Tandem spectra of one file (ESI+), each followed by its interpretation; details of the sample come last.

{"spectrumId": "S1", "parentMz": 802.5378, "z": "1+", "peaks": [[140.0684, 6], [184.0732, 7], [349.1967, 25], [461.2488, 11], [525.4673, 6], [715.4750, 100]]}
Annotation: Best ion formula, uncertain: C44H78NNaO8P+. This scan alone may not settle the call. Retention 7.8 min.

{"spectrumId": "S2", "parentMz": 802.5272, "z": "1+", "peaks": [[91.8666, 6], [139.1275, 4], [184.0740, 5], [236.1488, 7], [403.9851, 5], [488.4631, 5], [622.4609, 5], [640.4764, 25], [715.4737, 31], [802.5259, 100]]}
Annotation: Neutral losses: C6H10O5 to 640.4764, C6H12O6 to 622.4609. No confident formula. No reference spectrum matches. Retention 7.8 min.

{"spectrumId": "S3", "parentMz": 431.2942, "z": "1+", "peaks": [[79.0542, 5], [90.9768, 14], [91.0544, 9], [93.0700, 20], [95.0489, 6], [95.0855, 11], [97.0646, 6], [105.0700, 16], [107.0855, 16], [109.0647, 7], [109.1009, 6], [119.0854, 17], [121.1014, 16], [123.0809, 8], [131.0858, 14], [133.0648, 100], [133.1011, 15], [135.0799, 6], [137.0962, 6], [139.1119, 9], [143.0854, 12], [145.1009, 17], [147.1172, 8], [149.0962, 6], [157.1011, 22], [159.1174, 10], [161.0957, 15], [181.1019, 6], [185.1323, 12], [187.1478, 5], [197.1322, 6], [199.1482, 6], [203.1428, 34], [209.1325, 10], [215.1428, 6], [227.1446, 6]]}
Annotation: Likely formula C30H38O2 ([M+H]+, ion C30H39O2+). Retention 7.9 min.
Annotated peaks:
  79.0542 C6H7+
  91.0544 C7H7+
  93.0700 C7H9+
  95.0489 C6H7O+
  95.0855 C7H11+
  97.0646 C6H9O+
  105.0700 C8H9+
  107.0855 C8H11+
  109.0647 C7H9O+
  109.1009 C8H13+
  119.0854 C9H11+
  121.1014 C9H13+
  123.0809 C8H11O+
  131.0858 C10H11+
  133.0648 C9H9O+
  133.1011 C10H13+
  135.0799 C9H11O+
  137.0962 C9H13O+
  139.1119 C9H15O+
  143.0854 C11H11+
  145.1009 C11H13+
  147.1172 C11H15+
  149.0962 C10H13O+
  157.1011 C12H13+
  159.1174 C12H15+
  161.0957 C11H13O+
  181.1019 C14H13+
  185.1323 C14H17+
  187.1478 C14H19+
  197.1322 C15H17+
  199.1482 C15H19+
  203.1428 C14H19O+
  209.1325 C16H17+
  215.1428 C15H19O+
Chance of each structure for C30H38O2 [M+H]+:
  14% CC(C=O)=CC=CC(C)=CC=CC=C(C)C=CC=C(C)C=CC1=C(C)C(=O)CCC1(C)C (in silico)
  86% none of these

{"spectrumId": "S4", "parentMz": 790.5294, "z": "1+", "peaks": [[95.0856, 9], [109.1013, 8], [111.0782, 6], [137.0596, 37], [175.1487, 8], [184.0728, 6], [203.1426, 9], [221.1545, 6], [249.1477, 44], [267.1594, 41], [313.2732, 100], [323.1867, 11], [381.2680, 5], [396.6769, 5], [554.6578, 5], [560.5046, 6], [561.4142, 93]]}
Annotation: By mass alone: 109.1013 C8H13+, 95.0856 C7H11+. No confident formula. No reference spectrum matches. Retention 7.9 min.

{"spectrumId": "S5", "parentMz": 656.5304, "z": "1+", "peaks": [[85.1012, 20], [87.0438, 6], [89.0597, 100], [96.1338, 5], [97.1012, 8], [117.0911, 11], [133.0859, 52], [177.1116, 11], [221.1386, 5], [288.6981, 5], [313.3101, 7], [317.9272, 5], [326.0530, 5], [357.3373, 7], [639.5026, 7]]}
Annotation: [M+NH4]+ of C34H70O10; a weak lead is CCCCCCCCCCCCCCCCOCCOCCOCCOCCOCCOCCOCCOCCOCCO or something close to it. Likely class: Organooxygen compounds. Retention 7.9 min.
Annotated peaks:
  85.1012 C6H13+
  87.0438 C4H7O2+
  97.1012 C7H13+
  117.0911 C6H13O2+
  313.3101 C20H41O2+
  357.3373 C22H45O3+
  639.5026 C34H71O10+ loss of NH3
Chance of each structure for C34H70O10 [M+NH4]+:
  67% CCCCCCCCCCCCCCCCOCCOCCOCCOCCOCCOCCOCCOCCOCCO
  33% none of these

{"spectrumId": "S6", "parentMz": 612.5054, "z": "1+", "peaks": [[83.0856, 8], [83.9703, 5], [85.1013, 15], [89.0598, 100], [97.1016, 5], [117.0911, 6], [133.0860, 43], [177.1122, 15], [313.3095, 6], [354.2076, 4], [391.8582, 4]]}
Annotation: [M+NH4]+ of C32H66O9; a weak lead is CCCCCCCCCCCCCCCCOCCOCCOCCOCCOCCOCCOCCOCCO or something close to it. Likely class: Organooxygen compounds. Retention 8.0 min.
Annotated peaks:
  83.0856 C6H11+
  85.1013 C6H13+
  97.1016 C7H13+
  117.0911 C6H13O2+
  313.3095 C20H41O2+
Chance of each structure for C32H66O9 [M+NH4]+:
  53% CCCCCCCCCCCCCCCCOCCOCCOCCOCCOCCOCCOCCOCCO
  47% none of these

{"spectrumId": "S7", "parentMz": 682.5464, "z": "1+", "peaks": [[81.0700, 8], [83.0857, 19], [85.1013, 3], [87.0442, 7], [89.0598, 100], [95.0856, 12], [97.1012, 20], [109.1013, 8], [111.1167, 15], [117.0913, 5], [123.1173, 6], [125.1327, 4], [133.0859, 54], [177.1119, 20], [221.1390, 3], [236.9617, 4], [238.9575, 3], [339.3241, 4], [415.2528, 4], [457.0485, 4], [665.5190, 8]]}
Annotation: [M+NH4]+ of C36H72O10; a weak lead is CCCCCCCCC=CCCCCCCCCOCCOCCOCCOCCOCCOCCOCCOCCOCCO or something close to it. Likely class: Organooxygen compounds. Retention 8.1 min.
Annotated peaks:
  81.0700 C6H9+
  83.0857 C6H11+
  87.0442 C4H7O2+
  95.0856 C7H11+
  97.1012 C7H13+
  109.1013 C8H13+
  111.1167 C8H15+
  117.0913 C6H13O2+
  123.1173 C9H15+
  125.1327 C9H17+
  665.5190 C36H73O10+ loss of NH3
Chance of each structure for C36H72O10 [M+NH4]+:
  60% CCCCCCCCC=CCCCCCCCCOCCOCCOCCOCCOCCOCCOCCOCCOCCO
  40% none of these

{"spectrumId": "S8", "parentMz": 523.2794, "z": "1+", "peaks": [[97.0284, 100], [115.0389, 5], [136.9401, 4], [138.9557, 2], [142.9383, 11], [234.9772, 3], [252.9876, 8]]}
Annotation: By mass alone: 115.0389 C5H7O3+, 97.0284 C5H5O2+. No confident formula. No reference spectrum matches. Retention 8.3 min.

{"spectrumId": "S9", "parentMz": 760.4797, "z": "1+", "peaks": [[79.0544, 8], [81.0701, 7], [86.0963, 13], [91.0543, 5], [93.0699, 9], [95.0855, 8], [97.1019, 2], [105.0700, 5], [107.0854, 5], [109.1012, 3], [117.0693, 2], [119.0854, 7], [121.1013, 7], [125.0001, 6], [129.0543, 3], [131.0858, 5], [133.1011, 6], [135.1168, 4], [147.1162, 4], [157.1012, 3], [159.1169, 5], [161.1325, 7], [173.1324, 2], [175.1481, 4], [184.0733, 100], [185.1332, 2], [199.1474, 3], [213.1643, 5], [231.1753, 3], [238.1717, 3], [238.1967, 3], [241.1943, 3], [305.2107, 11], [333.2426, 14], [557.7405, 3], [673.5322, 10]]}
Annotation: By mass alone: 161.1325 C12H17+, 133.1011 C10H13+, 131.0858 C10H11+, 121.1013 C9H13+, 119.0854 C9H11+, 95.0855 C7H11+, 93.0699 C7H9+, 91.0543 C7H7+, 86.0963 C5H12N+, 81.0701 C6H9+, 79.0544 C6H7+. No confident formula. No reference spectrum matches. Retention 8.3 min.

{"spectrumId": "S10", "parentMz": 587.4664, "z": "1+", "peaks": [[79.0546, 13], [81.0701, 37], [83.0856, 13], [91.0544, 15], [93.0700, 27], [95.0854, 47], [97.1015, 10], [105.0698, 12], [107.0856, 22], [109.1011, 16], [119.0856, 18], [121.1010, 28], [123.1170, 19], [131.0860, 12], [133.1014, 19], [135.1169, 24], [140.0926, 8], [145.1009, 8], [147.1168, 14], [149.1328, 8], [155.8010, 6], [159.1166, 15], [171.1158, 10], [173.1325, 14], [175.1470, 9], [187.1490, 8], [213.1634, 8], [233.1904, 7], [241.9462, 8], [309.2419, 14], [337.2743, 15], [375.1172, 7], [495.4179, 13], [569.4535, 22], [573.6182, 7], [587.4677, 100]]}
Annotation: Best ion formula, uncertain: C37H63O5+. Likely class: Glycerolipids. Retention 8.5 min.
Annotated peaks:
  79.0546 C6H7+
  81.0701 C6H9+
  83.0856 C6H11+
  91.0544 C7H7+
  93.0700 C7H9+
  95.0854 C7H11+
  97.1015 C7H13+
  105.0698 C8H9+
  107.0856 C8H11+
  109.1011 C8H13+
  119.0856 C9H11+
  121.1010 C9H13+
  123.1170 C9H15+
  131.0860 C10H11+
  133.1014 C10H13+
  135.1169 C10H15+
  145.1009 C11H13+
  147.1168 C11H15+
  149.1328 C11H17+
  159.1166 C12H15+
  173.1325 C13H17+
  187.1490 C14H19+
  213.1634 C16H21+
  233.1904 C16H25O+
  309.2419 C19H33O3+
  337.2743 C21H37O3+
  495.4179 C34H55O2+ loss of C3H8O3
  587.4677 C37H63O5+ precursor

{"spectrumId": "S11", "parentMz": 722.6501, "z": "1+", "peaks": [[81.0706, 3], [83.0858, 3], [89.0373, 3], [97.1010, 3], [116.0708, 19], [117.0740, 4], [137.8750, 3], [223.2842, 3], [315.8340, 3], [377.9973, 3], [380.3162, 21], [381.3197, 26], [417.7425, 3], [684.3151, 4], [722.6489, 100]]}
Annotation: By mass alone: 116.0708 C5H10NO2+, 97.1010 C7H13+, 83.0858 C6H11+, 81.0706 C6H9+. No confident formula. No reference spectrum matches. Retention 8.8 min.

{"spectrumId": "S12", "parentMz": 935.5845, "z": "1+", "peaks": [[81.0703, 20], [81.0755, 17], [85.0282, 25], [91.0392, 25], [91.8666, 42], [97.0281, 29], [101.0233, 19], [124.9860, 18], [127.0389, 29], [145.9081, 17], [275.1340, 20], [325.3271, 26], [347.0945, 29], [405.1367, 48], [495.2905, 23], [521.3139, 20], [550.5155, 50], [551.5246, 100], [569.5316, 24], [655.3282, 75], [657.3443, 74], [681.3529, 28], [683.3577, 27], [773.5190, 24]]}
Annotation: By mass alone: 101.0233 C4H5O3+, 91.0392 C3H7O3+, 85.0282 C4H5O2+, 81.0703 C6H9+. No confident formula. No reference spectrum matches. Retention 9.1 min.

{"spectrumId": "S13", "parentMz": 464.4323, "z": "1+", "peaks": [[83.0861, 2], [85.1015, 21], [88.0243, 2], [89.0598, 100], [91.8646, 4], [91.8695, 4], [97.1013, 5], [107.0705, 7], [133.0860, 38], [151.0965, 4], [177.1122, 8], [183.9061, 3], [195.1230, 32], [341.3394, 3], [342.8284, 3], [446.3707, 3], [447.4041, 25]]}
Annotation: [M+NH4]+ of C26H54O5; a weak lead is 2-[2-[2-(2-octadecoxyethoxy)ethoxy]ethoxy]ethanol, CCCCCCCCCCCCCCCCCCOCCOCCOCCOCCO or something close to it. Likely class: Organooxygen compounds. Retention 9.4 min.
Annotated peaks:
  85.1015 C6H13+
  97.1013 C7H13+
  107.0705 C4H11O3+
  151.0965 C6H15O4+
  195.1230 C8H19O5+
  447.4041 C26H55O5+ loss of NH3
Chance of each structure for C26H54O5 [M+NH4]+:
  69% 2-[2-[2-(2-octadecoxyethoxy)ethoxy]ethoxy]ethanol, CCCCCCCCCCCCCCCCCCOCCOCCOCCOCCO
  31% none of these

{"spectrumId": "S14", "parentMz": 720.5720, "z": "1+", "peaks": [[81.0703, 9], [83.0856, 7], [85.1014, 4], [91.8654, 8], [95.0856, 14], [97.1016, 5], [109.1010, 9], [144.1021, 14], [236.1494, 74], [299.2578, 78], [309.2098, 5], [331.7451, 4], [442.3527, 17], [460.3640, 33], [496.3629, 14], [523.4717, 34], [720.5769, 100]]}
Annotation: By mass alone: 144.1021 C7H14NO2+, 109.1010 C8H13+, 97.1016 C7H13+, 95.0856 C7H11+, 85.1014 C6H13+, 83.0856 C6H11+, 81.0703 C6H9+. No confident formula. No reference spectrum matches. Retention 10.9 min.

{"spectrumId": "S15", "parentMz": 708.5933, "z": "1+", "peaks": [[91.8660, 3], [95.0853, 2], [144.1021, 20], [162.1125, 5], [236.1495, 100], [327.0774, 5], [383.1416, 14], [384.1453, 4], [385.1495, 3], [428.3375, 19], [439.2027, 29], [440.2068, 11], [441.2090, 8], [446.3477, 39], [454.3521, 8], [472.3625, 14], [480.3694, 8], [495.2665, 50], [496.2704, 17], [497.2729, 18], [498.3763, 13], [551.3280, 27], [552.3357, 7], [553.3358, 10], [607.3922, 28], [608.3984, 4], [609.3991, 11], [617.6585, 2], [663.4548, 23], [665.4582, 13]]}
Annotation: By mass alone: 162.1125 C7H16NO3+, 144.1021 C7H14NO2+. No confident formula. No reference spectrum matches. Retention 11.8 min.

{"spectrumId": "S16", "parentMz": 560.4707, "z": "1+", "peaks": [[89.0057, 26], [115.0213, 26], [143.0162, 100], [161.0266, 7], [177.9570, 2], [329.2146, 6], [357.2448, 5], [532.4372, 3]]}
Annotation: [M+NH4]+ of C32H62O4S; a weak lead is dodecyl 3-(3-oxo-3-tetradecoxypropyl)sulfanylpropanoate, CCCCCCCCCCCCCCOC(=O)CCSCCC(=O)OCCCCCCCCCCCC or something close to it. Retention 12.8 min.
Annotated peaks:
  89.0057 C3H5OS+
  115.0213 C5H7OS+
  143.0162 C6H7O2S+
  161.0266 C6H9O3S+
Chance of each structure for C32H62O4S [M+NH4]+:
  68% dodecyl 3-(3-oxo-3-tetradecoxypropyl)sulfanylpropanoate, CCCCCCCCCCCCCCOC(=O)CCSCCC(=O)OCCCCCCCCCCCC
  32% none of these

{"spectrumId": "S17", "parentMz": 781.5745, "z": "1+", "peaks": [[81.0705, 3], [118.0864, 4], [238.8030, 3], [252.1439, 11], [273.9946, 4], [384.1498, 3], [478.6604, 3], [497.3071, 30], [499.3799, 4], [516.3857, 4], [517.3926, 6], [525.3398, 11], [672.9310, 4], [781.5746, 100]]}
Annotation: By mass alone: 118.0864 C5H12NO2+, 81.0705 C6H9+. No confident formula. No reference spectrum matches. Retention 13.1 min.

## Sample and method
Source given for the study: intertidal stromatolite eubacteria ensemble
Instrument: Q Exactive
Preparation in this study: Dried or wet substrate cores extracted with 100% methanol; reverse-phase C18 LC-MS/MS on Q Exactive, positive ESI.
Material: stromatolite substrate core
Extract: methanol (100%)
Setting: Lower of pool
Core depth: bottom
Time: day 1
Method: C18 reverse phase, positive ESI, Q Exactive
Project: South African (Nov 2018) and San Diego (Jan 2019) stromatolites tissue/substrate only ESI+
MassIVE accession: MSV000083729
